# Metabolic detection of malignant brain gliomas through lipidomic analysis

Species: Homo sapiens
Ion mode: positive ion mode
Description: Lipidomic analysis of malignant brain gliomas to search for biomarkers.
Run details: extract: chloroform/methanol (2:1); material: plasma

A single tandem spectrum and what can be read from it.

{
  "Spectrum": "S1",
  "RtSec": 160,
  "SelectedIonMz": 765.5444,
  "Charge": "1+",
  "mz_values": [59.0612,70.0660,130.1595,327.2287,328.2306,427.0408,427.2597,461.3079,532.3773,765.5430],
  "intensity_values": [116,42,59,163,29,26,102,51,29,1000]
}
Fragments with one fitting formula: 130.1595 C8H20N+, 70.0660 C4H8N+, 59.0612 C2H7N2+. Commonly read as 70.0660 (proline immonium), though other structures fit.
